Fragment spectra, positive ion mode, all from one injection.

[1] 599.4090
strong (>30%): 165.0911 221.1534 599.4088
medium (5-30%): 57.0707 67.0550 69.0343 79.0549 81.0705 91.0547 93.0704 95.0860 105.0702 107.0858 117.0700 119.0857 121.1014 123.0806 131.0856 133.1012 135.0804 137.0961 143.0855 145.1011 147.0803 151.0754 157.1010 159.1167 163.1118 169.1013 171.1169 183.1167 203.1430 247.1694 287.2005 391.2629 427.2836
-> Ion formula probably C40H55O4+. Energy setting: 27.5.
Peaks: 599.4088 precursor | 427.2836 C27H39O4+ | 391.2629 C27H35O2+ | 287.2005 C19H27O2+ | 247.1694 C16H23O2+ | 221.1534 C14H21O2+ | 203.1430 C14H19O+ | 183.1167 C14H15+ | 171.1169 C13H15+ | 169.1013 C13H13+ | 165.0911 C10H13O2+ | 163.1118 C11H15O+ | 159.1167 C12H15+ | 157.1010 C12H13+ | 151.0754 C9H11O2+ | 147.0803 C10H11O+ | 145.1011 C11H13+ | 143.0855 C11H11+ | 137.0961 C9H13O+ | 135.0804 C9H11O+ | 133.1012 C10H13+ | 131.0856 C10H11+ | 123.0806 C8H11O+ | 121.1014 C9H13+ | 119.0857 C9H11+ | 117.0700 C9H9+ | 107.0858 C8H11+ | 105.0702 C8H9+ | 95.0860 C7H11+ | 93.0704 C7H9+ | 91.0547 C7H7+ | 81.0705 C6H9+ | 79.0549 C6H7+ | 69.0343 C4H5O+ | 67.0550 C5H7+ | 57.0707 C4H9+

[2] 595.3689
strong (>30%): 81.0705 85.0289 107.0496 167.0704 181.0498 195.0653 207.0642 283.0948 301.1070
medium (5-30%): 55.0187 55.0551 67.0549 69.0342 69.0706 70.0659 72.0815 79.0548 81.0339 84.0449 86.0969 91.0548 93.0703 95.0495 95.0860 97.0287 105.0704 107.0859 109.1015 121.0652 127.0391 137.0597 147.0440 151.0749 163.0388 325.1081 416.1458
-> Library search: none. No confident formula. Small ions: 167.0704 C9H11O3+, 127.0391 C6H7O3+, 121.0652 C8H9O+, 109.1015 C8H13+, 107.0859 C8H11+, 107.0496 C7H7O+, 105.0704 C8H9+, 97.0287 C5H5O2+, 95.0860 C7H11+, 95.0495 C6H7O+, 93.0703 C7H9+, 91.0548 C7H7+, 86.0969 C5H12N+, 85.0289 C4H5O2+, 84.0449 C4H6NO+, 81.0339 C5H5O+, 79.0548 C6H7+. Energy setting: 27.5.

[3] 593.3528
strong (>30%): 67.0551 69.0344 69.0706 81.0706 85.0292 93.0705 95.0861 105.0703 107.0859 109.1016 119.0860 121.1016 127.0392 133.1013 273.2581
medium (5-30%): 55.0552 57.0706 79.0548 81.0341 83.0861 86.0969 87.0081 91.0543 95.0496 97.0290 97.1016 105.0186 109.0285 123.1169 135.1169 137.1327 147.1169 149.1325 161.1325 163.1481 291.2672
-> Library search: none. No confident formula. Small ions: 163.1481 C12H19+, 161.1325 C12H17+, 149.1325 C11H17+, 147.1169 C11H15+, 137.1327 C10H17+, 135.1169 C10H15+, 133.1013 C10H13+, 127.0392 C6H7O3+, 123.1169 C9H15+, 121.1016 C9H13+, 119.0860 C9H11+, 109.1016 C8H13+, 109.0285 C6H5O2+, 107.0859 C8H11+, 105.0703 C8H9+, 105.0186 C3H5O4+, 97.1016 C7H13+, 97.0290 C5H5O2+, 95.0861 C7H11+, 95.0496 C6H7O+, 93.0705 C7H9+, 91.0543 C7H7+, 87.0081 C3H3O3+, 86.0969 C5H12N+, 81.0341 C5H5O+, 79.0548 C6H7+. Energy setting: 27.5.

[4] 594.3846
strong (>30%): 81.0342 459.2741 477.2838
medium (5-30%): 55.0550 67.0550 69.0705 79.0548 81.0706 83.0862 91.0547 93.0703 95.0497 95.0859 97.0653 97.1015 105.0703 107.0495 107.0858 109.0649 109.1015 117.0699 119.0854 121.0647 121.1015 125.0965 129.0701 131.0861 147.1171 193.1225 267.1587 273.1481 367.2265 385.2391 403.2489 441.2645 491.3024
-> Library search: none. No confident formula. Small ions: 147.1171 C11H15+, 131.0861 C10H11+, 129.0701 C10H9+, 125.0965 C8H13O+, 121.1015 C9H13+, 121.0647 C8H9O+, 119.0854 C9H11+, 117.0699 C9H9+, 109.1015 C8H13+, 109.0649 C7H9O+, 107.0858 C8H11+, 107.0495 C7H7O+, 105.0703 C8H9+, 97.1015 C7H13+, 97.0653 C6H9O+, 95.0859 C7H11+, 95.0497 C6H7O+, 93.0703 C7H9+, 91.0547 C7H7+. Energy setting: 27.5.

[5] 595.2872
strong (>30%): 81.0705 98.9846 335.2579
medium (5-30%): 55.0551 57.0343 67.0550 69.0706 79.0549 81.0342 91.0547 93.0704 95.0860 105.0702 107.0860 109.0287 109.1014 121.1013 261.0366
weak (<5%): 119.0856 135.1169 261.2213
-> Tentatively the lipid LPI 18:3 (C27H47O12P, [M+H]+). Energy setting: 27.5.
Peaks: 335.2579 C21H35O3+ | 261.2213 C18H29O+ | 261.0366 C6H14O9P+ | 135.1169 C10H15+ | 121.1013 C9H13+ | 119.0856 C9H11+ | 109.1014 C8H13+ | 109.0287 C6H5O2+ | 107.0860 C8H11+ | 105.0702 C8H9+ | 98.9846 H4O4P+ | 95.0860 C7H11+ | 93.0704 C7H9+ | 91.0547 C7H7+ | 81.0705 C6H9+ | 81.0342 C5H5O+ | 79.0549 C6H7+ | 69.0706 C5H9+ | 67.0550 C5H7+ | 57.0343 C3H5O+ | 55.0551 C4H7+

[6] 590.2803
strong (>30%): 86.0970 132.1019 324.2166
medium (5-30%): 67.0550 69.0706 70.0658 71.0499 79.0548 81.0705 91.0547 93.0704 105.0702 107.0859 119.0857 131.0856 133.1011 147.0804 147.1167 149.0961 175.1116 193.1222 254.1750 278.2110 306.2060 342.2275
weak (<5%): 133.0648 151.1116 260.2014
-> Ion formula probably C27H44NO13+. Likely class: Carboxylic acids and derivatives. Energy setting: 27.5.
Peaks: 342.2275 C18H32NO5+ | 324.2166 C18H30NO4+ | 306.2060 C18H28NO3+ | 278.2110 C17H28NO2+ | 260.2014 C17H26NO+ | 254.1750 C14H24NO3+ | 193.1222 C12H17O2+ | 175.1116 C12H15O+ | 151.1116 C10H15O+ | 149.0961 C10H13O+ | 147.1167 C11H15+ | 147.0804 C10H11O+ | 133.1011 C10H13+ | 133.0648 C9H9O+ | 132.1019 C6H14NO2+ | 131.0856 C10H11+ | 119.0857 C9H11+ | 107.0859 C8H11+ | 105.0702 C8H9+ | 93.0704 C7H9+ | 91.0547 C7H7+ | 86.0970 C5H12N+ | 81.0705 C6H9+ | 79.0548 C6H7+ | 71.0499 C4H7O+ | 70.0658 C4H8N+ | 69.0706 C5H9+ | 67.0550 C5H7+

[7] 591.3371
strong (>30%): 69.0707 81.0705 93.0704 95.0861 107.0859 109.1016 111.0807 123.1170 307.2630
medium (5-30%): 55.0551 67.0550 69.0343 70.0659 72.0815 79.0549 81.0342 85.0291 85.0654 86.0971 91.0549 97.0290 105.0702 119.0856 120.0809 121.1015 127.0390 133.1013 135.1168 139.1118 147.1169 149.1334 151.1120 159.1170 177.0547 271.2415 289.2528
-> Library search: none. No confident formula. Small ions: 159.1170 C12H15+, 151.1120 C10H15O+, 147.1169 C11H15+, 139.1118 C9H15O+, 135.1168 C10H15+, 133.1013 C10H13+, 127.0390 C6H7O3+, 123.1170 C9H15+, 121.1015 C9H13+, 120.0809 C8H10N+, 119.0856 C9H11+, 111.0807 C7H11O+, 109.1016 C8H13+, 107.0859 C8H11+, 105.0702 C8H9+, 97.0290 C5H5O2+, 95.0861 C7H11+, 93.0704 C7H9+, 85.0654 C5H9O+. Energy setting: 27.5.

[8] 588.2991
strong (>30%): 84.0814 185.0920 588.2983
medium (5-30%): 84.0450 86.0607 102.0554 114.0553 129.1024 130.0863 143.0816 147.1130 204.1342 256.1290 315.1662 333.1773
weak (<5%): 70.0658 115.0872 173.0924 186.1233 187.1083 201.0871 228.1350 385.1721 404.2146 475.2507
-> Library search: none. No confident formula. Small ions: 147.1130 C6H15N2O2+, 143.0816 C6H11N2O2+, 130.0863 C6H12NO2+, 129.1024 C6H13N2O+, 115.0872 C5H11N2O+, 114.0553 C5H8NO2+, 102.0554 C4H8NO2+. Energy setting: 27.5.

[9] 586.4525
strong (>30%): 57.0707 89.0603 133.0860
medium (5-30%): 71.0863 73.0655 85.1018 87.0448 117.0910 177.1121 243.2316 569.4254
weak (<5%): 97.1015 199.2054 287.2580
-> Tentatively CCCCCCCCCCCOCCOCCOCCOCCOCCOCCOCCOCCOCCO or a related isomer (C29H60O10, [M+NH4]+). Likely class: Organooxygen compounds. Energy setting: 27.5.
Peaks: 569.4254 C29H61O10+ (loss of NH3) | 287.2580 C17H35O3+ | 243.2316 C15H31O2+ | 199.2054 C13H27O+ | 177.1121 C8H17O4+ | 133.0860 C6H13O3+ | 117.0910 C6H13O2+ | 97.1015 C7H13+ | 89.0603 C4H9O2+ | 87.0448 C4H7O2+ | 85.1018 C6H13+ | 73.0655 C4H9O+ | 71.0863 C5H11+ | 57.0707 C4H9+
Candidates for C29H60O10 [M+NH4]+, with the chance of each: CCCCCCCCCCCOCCOCCOCCOCCOCCOCCOCCOCCOCCO (62%) | something else (38%)

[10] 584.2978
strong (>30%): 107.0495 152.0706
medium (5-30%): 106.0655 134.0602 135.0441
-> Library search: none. Formula candidates: C29H47NO9P+ 0.65. If right, neutral C29H46NO9P, [M+H]+. If C29H47NO9P+: main product ions: 152.0706 C8H10NO2+, 135.0441 C8H7O2+, 134.0602 C8H8NO+, 107.0495 C7H7O+, 106.0655 C7H8N+. Energy setting: 27.5.

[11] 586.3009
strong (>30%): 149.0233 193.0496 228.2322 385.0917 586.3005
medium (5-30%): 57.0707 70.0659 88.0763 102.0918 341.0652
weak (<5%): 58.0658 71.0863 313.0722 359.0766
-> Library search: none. Formula candidates: C32H44NO9+ 0.79. If C32H44NO9+: assigned ions: 385.0917 C20H17O8+, 359.0766 C18H15O8+, 341.0652 C18H13O7+, 228.2322 C14H30NO+, 193.0496 C10H9O4+, 149.0233 C8H5O3+, 71.0863 C5H11+, 57.0707 C4H9+. Energy setting: 27.5.

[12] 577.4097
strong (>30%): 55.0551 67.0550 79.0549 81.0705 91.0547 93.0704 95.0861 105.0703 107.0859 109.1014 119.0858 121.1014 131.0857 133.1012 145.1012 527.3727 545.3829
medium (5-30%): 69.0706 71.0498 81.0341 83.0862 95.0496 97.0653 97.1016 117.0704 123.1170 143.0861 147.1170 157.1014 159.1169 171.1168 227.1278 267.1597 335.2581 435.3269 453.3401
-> C34H57O7+; most likely C34H56O7 as [M+H]+. No structure assigned. Energy setting: 27.5.
Peaks: 545.3829 C33H53O6+ (loss of CH4O) | 527.3727 C33H51O5+ (loss of CH6O2) | 335.2581 C21H35O3+ | 267.1597 C15H23O4+ | 227.1278 C12H19O4+ | 171.1168 C13H15+ | 159.1169 C12H15+ | 157.1014 C12H13+ | 147.1170 C11H15+ | 145.1012 C11H13+ | 143.0861 C11H11+ | 133.1012 C10H13+ | 131.0857 C10H11+ | 123.1170 C9H15+ | 121.1014 C9H13+ | 119.0858 C9H11+ | 117.0704 C9H9+ | 109.1014 C8H13+ | 107.0859 C8H11+ | 105.0703 C8H9+ | 97.1016 C7H13+ | 97.0653 C6H9O+ | 95.0861 C7H11+ | 95.0496 C6H7O+ | 93.0704 C7H9+ | 91.0547 C7H7+ | 83.0862 C6H11+ | 81.0705 C6H9+ | 81.0341 C5H5O+ | 79.0549 C6H7+ | 71.0498 C4H7O+ | 69.0706 C5H9+ | 67.0550 C5H7+ | 55.0551 C4H7+

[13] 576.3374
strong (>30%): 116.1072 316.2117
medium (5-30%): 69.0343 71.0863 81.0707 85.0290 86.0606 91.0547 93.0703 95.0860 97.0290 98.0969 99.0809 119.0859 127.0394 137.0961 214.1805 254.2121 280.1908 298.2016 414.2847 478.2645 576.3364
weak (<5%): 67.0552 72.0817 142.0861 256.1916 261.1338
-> Ion formula probably C28H50NO11+. Energy setting: 27.5.
Peaks: 576.3364 precursor | 478.2645 C22H40NO10+ (loss of C6H10O) | 414.2847 C22H40NO6+ | 316.2117 C16H30NO5+ | 298.2016 C16H28NO4+ | 280.1908 C16H26NO3+ | 261.1338 C12H21O6+ | 256.1916 C14H26NO3+ | 254.2121 C15H28NO2+ | 214.1805 C12H24NO2+ | 142.0861 C7H12NO2+ | 137.0961 C9H13O+ | 127.0394 C6H7O3+ | 119.0859 C9H11+ | 116.1072 C6H14NO+ | 99.0809 C6H11O+ | 98.0969 C6H12N+ | 97.0290 C5H5O2+ | 95.0860 C7H11+ | 93.0703 C7H9+ | 91.0547 C7H7+ | 86.0606 C4H8NO+ | 85.0290 C4H5O2+ | 81.0707 C6H9+ | 72.0817 C4H10N+ | 71.0863 C5H11+ | 69.0343 C4H5O+ | 67.0552 C5H7+

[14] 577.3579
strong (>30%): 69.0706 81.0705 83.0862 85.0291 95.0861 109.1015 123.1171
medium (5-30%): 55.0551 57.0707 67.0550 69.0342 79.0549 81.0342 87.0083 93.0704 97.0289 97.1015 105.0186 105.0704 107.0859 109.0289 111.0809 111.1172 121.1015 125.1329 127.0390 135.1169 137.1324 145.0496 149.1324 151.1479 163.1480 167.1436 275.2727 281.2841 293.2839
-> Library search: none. No confident formula. Small ions: 167.1436 C11H19O+, 163.1480 C12H19+, 151.1479 C11H19+, 149.1324 C11H17+, 145.0496 C6H9O4+, 137.1324 C10H17+, 135.1169 C10H15+, 127.0390 C6H7O3+, 125.1329 C9H17+, 123.1171 C9H15+, 121.1015 C9H13+, 111.1172 C8H15+, 111.0809 C7H11O+, 109.1015 C8H13+, 109.0289 C6H5O2+, 107.0859 C8H11+, 105.0704 C8H9+, 105.0186 C3H5O4+, 97.1015 C7H13+, 97.0289 C5H5O2+, 95.0861 C7H11+, 93.0704 C7H9+, 87.0083 C3H3O3+. Energy setting: 27.5.

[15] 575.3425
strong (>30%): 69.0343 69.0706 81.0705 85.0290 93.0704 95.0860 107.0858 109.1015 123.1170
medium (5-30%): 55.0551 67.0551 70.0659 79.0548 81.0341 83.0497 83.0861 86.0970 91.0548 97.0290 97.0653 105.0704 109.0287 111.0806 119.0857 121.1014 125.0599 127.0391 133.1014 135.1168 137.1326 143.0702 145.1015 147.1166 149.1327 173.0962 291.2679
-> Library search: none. No confident formula. Small ions: 149.1327 C11H17+, 147.1166 C11H15+, 145.1015 C11H13+, 143.0702 C7H11O3+, 137.1326 C10H17+, 135.1168 C10H15+, 133.1014 C10H13+, 127.0391 C6H7O3+, 125.0599 C7H9O2+, 123.1170 C9H15+, 121.1014 C9H13+, 119.0857 C9H11+, 111.0806 C7H11O+, 109.1015 C8H13+, 109.0287 C6H5O2+, 107.0858 C8H11+, 105.0704 C8H9+, 97.0653 C6H9O+, 97.0290 C5H5O2+, 95.0860 C7H11+, 93.0704 C7H9+, 91.0548 C7H7+, 86.0970 C5H12N+, 85.0290 C4H5O2+, 83.0861 C6H11+, 83.0497 C5H7O+, 79.0548 C6H7+. Energy setting: 27.5.

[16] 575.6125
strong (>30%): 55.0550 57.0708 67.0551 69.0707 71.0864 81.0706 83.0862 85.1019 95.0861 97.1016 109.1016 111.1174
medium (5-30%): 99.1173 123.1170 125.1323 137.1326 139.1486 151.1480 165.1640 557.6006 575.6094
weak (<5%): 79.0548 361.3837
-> Ion formula probably C40H79O+. Energy setting: 27.5.
Peaks: 575.6094 precursor | 361.3837 C26H49+ | 165.1640 C12H21+ | 151.1480 C11H19+ | 139.1486 C10H19+ | 137.1326 C10H17+ | 125.1323 C9H17+ | 123.1170 C9H15+ | 111.1174 C8H15+ | 109.1016 C8H13+ | 99.1173 C7H15+ | 97.1016 C7H13+ | 95.0861 C7H11+ | 85.1019 C6H13+ | 83.0862 C6H11+ | 81.0706 C6H9+ | 79.0548 C6H7+ | 71.0864 C5H11+ | 69.0707 C5H9+ | 67.0551 C5H7+ | 57.0708 C4H9+ | 55.0550 C4H7+

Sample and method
Study organism: Portulaca oleracea
Mass spectrometer: Q Exactive
Data set: Reference metabolome of Portulaca oleracea, several tissues, redundant spectra removed
